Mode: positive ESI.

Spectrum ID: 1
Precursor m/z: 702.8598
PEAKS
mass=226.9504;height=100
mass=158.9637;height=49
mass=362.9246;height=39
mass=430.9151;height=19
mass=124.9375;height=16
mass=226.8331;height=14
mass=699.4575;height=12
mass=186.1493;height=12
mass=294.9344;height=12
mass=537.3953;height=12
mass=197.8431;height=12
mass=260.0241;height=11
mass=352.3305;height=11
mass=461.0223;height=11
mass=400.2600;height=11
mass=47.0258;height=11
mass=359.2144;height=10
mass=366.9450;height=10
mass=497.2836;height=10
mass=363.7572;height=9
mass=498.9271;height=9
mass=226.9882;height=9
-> Likely salt cluster ion: C7H14O21P2Na9+. A better scan would help confirm this. Estimated probability 0.80. RT 13.2 min.

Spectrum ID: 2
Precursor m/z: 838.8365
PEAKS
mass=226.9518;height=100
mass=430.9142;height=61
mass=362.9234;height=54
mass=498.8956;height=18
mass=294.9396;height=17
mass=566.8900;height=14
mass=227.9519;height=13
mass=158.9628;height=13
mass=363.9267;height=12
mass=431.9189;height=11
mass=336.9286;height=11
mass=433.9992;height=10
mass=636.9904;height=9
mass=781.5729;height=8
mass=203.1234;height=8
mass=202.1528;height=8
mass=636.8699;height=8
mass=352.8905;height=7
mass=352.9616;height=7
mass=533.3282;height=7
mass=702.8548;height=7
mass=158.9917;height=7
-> Likely salt cluster ion: C9H8O17F12P2Na7+. Estimated probability 0.76. RT 13.2 min.

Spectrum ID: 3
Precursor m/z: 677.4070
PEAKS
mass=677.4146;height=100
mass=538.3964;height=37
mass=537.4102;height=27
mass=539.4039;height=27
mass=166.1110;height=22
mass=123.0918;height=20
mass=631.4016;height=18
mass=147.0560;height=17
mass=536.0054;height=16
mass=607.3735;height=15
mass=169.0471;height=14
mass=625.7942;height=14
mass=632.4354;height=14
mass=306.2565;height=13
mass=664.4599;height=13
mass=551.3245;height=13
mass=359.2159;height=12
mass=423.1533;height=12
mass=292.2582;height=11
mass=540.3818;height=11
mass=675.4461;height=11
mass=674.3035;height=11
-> Precursor loses CH2O2 to 631.4016. RT 13.0 min.

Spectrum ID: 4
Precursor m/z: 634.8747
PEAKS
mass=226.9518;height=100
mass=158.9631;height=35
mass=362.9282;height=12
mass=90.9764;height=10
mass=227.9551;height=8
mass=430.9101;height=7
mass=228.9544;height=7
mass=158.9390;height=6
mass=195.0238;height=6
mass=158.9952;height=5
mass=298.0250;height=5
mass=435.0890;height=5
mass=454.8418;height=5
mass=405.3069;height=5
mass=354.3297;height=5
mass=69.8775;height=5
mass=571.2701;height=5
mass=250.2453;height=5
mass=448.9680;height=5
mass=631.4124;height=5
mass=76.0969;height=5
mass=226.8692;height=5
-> Reads as inorganic or metal-containing ion. Estimated probability 0.65. RT 13.2 min.

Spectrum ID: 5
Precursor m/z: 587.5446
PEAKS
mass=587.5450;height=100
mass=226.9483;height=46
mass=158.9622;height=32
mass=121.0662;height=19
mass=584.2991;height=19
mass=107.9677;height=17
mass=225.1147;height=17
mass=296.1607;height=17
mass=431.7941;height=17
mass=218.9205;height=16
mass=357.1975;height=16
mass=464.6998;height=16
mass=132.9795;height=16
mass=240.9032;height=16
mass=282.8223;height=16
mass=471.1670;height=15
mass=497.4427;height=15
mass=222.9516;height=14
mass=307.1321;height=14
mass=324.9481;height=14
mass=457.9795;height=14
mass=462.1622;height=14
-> Reads as inorganic or metal-containing ion. Estimated probability 0.65. RT 12.8 min.

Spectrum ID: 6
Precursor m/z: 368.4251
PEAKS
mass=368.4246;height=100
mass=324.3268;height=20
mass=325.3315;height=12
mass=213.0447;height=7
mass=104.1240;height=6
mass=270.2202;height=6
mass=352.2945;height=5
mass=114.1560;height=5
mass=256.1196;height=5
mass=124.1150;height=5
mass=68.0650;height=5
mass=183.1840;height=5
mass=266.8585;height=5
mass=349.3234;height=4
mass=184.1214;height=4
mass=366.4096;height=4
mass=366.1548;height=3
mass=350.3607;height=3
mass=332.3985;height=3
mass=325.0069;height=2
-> Tentative composition C25H54N+. A better scan would help confirm this. RT 13.1 min.

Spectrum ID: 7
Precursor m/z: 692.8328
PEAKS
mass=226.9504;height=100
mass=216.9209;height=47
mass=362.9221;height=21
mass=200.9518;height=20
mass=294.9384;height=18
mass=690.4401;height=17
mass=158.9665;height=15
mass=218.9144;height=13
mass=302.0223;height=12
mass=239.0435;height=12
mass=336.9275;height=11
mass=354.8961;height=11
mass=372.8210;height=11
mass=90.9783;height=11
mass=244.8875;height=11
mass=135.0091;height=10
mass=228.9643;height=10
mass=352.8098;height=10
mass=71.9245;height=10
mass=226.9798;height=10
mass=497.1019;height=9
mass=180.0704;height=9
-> Reads as inorganic or metal-containing ion. Estimated probability 0.65. RT 13.2 min.

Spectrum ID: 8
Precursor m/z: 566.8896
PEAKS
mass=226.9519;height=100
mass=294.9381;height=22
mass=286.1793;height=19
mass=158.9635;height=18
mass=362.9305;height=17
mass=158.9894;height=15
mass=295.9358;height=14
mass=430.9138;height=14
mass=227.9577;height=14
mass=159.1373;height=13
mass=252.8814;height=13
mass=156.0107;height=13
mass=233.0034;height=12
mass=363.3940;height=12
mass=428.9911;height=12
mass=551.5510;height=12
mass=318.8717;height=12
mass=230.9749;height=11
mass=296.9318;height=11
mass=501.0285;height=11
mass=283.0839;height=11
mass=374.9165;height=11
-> Reads as inorganic or metal-containing ion. Estimated probability 0.65. RT 13.2 min.

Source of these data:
Organism or sample type: Mus musculus
Instrument: maXis
Health: healthy
Genotype: specific pathogen free
Method: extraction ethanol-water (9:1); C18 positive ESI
Extract: ethanol-water (9:1)
Sex: female
Title: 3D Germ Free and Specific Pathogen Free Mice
Tags: mouse
